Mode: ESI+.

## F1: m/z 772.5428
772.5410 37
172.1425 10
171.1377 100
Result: [M+NH4]+ of C38H74O14; a weak lead is CCCCCCCC(=O)OCCOCCOCCOCCOCCOCCOCCOCCOCCOCCOCCOC(=O)CCCCCCC or something close to it. This scan alone may not settle the call. (p = 0.52). Retention time: 7.0 min.
Chance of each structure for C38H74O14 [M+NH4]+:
  23% CCCCCCCC(=O)OCCOCCOCCOCCOCCOCCOCCOCCOCCOCCOCCOC(=O)CCCCCCC
  19% CCCCCCCCCC(=O)OCCOCCOCCOCCOCCOCCOCCOCCOCCOCCOCCOC(=O)CCCCC
  11% CCCCCCCC(=O)OCCOCCOCCOCCOCCOCCOCCOCCOCCOCCOCCOC(=O)C(CC)CCCC
  4% CCCCC(CC)C(=O)OCCOCCOCCOCCOCCOCCOCCOCCOCCOCCOCCOC(=O)C(CC)CCCC
  43% none of these
Annotated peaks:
  m/z 171.1377 C10H19O2+
  m/z 772.5410 precursor

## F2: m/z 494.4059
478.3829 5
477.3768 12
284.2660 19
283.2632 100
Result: Composition C26H56NO7+; not identified further. Some main peaks are unassigned, so the spectrum may be mixed. Retention time: 7.6 min.

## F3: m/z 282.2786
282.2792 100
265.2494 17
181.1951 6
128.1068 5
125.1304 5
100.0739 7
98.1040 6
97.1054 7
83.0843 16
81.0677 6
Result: Composition C18H36NO+; not identified further. Retention time: 7.2 min.

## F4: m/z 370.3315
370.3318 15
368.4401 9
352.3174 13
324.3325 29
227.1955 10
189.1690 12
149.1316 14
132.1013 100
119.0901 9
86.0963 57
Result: Composition C22H44NO3+; not identified further. This scan alone may not settle the call. (p = 0.95). Retention time: 7.5 min.
Annotated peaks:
  m/z 86.0963 C5H12N+
  m/z 132.1013 C6H14NO2+
  m/z 149.1316 C11H17+
  m/z 370.3318 precursor

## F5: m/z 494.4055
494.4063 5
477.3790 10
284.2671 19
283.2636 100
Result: Composition C26H56NO7+; not identified further. Some main peaks are unassigned, so the spectrum may be mixed. Retention time: 7.6 min.

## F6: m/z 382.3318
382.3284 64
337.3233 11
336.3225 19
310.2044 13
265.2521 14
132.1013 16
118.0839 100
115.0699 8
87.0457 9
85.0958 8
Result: Composition C23H44NO3+; not identified further. Retention time: 7.4 min.

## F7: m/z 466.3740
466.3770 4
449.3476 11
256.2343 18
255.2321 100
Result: [M+NH4]+ of C24H48O7; a weak lead is CCCCCCCCCCCCCC(=O)OCCOCCOCCOCCOCCO or something close to it. Likely class: Fatty Acyls. (p = 0.67). Retention time: 7.0 min.
Chance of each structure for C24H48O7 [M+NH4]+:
  67% CCCCCCCCCCCCCC(=O)OCCOCCOCCOCCOCCO
  33% none of these
Annotated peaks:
  m/z 255.2321 C16H31O2+
  m/z 449.3476 C24H49O7+ (loss of NH3)
  m/z 466.3770 precursor

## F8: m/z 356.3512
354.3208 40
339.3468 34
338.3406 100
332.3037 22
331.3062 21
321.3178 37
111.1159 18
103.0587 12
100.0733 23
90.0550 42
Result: Composition C22H46NO2+; not identified further. Retention time: 7.1 min.

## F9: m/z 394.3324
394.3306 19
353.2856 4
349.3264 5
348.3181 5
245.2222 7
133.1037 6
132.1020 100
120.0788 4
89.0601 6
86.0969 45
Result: Tentatively the lipid FA 18:2 amide of leucine (C24H43NO3, [M+H]+). This scan alone may not settle the call. (p = 0.69). Retention time: 7.2 min.
Annotated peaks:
  m/z 86.0969 C5H12N+
  m/z 132.1020 C6H14NO2+
  m/z 394.3306 precursor

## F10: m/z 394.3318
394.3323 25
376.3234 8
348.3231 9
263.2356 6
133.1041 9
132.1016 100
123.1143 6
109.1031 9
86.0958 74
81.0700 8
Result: Tentatively the lipid FA 18:2 amide of leucine (C24H43NO3, [M+H]+). (p = 0.64). Retention time: 7.3 min.
Annotated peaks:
  m/z 81.0700 C6H9+
  m/z 86.0958 C5H12N+
  m/z 132.1016 C6H14NO2+
  m/z 263.2356 C18H31O+
  m/z 394.3323 precursor

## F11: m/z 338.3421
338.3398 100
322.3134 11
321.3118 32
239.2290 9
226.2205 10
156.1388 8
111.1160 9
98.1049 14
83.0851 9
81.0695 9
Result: Tentative composition C22H44NO+. Retention time: 7.1 min.

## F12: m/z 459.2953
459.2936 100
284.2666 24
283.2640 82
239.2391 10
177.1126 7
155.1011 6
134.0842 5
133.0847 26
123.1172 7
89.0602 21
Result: Tentative composition C24H43O8+. This scan alone may not settle the call. Retention time: 7.4 min.

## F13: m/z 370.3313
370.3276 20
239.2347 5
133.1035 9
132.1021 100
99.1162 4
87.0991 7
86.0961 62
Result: Composition C22H44NO3+; not identified further. This scan alone may not settle the call. (p = 0.98). Retention time: 7.5 min.
Annotated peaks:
  m/z 86.0961 C5H12N+
  m/z 99.1162 C7H15+
  m/z 132.1021 C6H14NO2+

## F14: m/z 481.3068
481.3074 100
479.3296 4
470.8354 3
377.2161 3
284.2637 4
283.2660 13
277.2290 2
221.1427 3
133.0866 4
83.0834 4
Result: No formula scored well. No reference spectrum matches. Retention time: 7.4 min.

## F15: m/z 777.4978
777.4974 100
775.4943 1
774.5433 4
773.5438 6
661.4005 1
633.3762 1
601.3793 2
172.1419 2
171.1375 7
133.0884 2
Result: Tentative composition C38H74NaO14+. Retention time: 7.0 min.

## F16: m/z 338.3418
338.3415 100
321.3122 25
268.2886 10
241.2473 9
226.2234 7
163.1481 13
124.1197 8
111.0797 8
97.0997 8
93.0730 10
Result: Tentative composition C22H44NO+. Retention time: 7.1 min.

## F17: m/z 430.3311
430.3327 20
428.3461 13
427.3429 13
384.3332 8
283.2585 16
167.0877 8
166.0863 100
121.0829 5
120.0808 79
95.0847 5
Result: Composition C27H44NO3+; not identified further. This scan alone may not settle the call. (p = 0.97). Retention time: 7.6 min.
Annotated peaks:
  m/z 95.0847 C7H11+
  m/z 120.0808 C8H10N+
  m/z 166.0863 C9H12NO2+
  m/z 430.3327 precursor

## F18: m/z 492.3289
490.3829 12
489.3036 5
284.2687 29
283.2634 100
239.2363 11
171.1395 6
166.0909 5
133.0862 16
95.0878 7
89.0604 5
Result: Tentative composition C28H46NO6+. This scan alone may not settle the call. (p = 0.73). Retention time: 7.3 min.
Annotated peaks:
  m/z 239.2363 C16H31O+
  m/z 283.2634 C18H35O2+

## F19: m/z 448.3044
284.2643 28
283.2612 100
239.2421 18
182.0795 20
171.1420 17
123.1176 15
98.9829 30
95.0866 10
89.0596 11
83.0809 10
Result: Tentative composition C26H42NO5+. This scan alone may not settle the call. Retention time: 7.4 min.

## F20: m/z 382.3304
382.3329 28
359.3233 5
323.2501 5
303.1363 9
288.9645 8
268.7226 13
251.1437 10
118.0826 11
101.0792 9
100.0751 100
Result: Likely formula C23H43NO3 ([M+H]+, ion C23H44NO3+). This scan alone may not settle the call. (p = 0.87). Retention time: 7.0 min.
Annotated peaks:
  m/z 100.0751 C5H10NO+
  m/z 382.3329 precursor

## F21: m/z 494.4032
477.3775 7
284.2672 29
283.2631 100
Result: Composition C26H56NO7+; not identified further. Some main peaks are unassigned, so the spectrum may be mixed. Retention time: 7.5 min.

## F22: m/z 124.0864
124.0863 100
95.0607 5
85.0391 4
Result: Likely formula C6H9N3 ([M+H]+, ion C6H10N3+). This scan alone may not settle the call. (p = 0.85). Retention time: 7.3 min.
Chance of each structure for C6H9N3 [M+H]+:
  29% 3,3'-Iminobispropanenitrile, N#CCCNCCC#N
  3% 2,5-dimethylpyrimidin-4-amine, Cc1ncc(C)c(N)n1
  3% N-methyl-1-(3-methylimidazol-4-yl)methanimine, CN=Cc1cncn1C
  65% none of these
Annotated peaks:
  m/z 95.0607 C5H7N2+ (loss of CH3N)
  m/z 124.0863 precursor

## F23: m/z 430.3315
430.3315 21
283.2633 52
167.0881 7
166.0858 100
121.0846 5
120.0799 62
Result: Tentatively the lipid FA 18:1 amide of phenylalanine (C27H43NO3, [M+H]+). (p = 0.65). Retention time: 7.6 min.
Annotated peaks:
  m/z 120.0799 C8H10N+
  m/z 166.0858 C9H12NO2+
  m/z 283.2633 C18H35O2+
  m/z 430.3315 precursor

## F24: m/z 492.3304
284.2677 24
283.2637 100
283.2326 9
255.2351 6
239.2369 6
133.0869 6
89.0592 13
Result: Tentative composition C28H46NO6+. This scan alone may not settle the call. Retention time: 7.3 min.

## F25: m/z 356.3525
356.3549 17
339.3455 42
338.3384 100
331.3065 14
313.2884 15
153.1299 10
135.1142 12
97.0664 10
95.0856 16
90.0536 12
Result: Composition C22H46NO2+; not identified further. Retention time: 7.1 min.

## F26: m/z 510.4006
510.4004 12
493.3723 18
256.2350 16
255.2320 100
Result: [M+NH4]+ of C26H52O8; a weak lead is CCCCCCCCCCCCCC(=O)OCCOCCOCCOCCOCCOCCO or something close to it. Likely class: Fatty Acyls. (p = 0.60). Retention time: 7.0 min.
Chance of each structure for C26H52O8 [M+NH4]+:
  60% CCCCCCCCCCCCCC(=O)OCCOCCOCCOCCOCCOCCO
  40% none of these
Annotated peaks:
  m/z 255.2320 C16H31O2+
  m/z 493.3723 C26H53O8+ (loss of NH3)
  m/z 510.4004 precursor

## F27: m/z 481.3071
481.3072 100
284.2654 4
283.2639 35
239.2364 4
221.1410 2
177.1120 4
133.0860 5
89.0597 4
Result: Small ions: 133.0860 C6H13O3+, 89.0597 C4H9O2+. Possible markers: 133.0860 (polyethylene glycol unit). No formula scored well. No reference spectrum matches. Retention time: 7.3 min.

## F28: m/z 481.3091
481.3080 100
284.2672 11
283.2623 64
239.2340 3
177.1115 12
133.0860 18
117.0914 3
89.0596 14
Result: Small ions: 133.0860 C6H13O3+, 89.0596 C4H9O2+. Possible markers: 133.0860 (polyethylene glycol unit), 89.0596 (polyethylene glycol unit). No formula scored well. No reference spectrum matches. Retention time: 7.3 min.

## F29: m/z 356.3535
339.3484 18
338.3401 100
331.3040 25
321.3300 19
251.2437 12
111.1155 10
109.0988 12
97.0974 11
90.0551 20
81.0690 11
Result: Tentative composition C22H46NO2+. (p = 0.77). Retention time: 7.1 min.
Annotated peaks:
  m/z 81.0690 C6H9+
  m/z 90.0551 C3H8NO2+
  m/z 111.1155 C8H15+
  m/z 338.3401 C22H44NO+ (loss of H2O)

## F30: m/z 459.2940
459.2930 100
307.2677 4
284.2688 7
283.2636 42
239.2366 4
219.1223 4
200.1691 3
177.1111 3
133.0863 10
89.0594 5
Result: Tentative composition C24H43O8+. This scan alone may not settle the call. (p = 0.80). Retention time: 7.4 min.
Annotated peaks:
  m/z 89.0594 C4H9O2+
  m/z 133.0863 C6H13O3+
  m/z 177.1111 C8H17O4+
  m/z 219.1223 C10H19O5+
  m/z 239.2366 C16H31O+
  m/z 283.2636 C18H35O2+
  m/z 459.2930 precursor

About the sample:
Source: Homo sapiens
MS platform: maXis
Preparation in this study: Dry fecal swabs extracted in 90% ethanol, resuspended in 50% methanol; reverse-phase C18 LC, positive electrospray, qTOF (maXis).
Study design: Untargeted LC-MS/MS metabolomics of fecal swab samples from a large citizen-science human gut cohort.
Material: feces
Extract: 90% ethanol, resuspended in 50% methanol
Clinical group: unhealthy (not otherwise specified)
Data set: AmericanGut3K dataset
Repository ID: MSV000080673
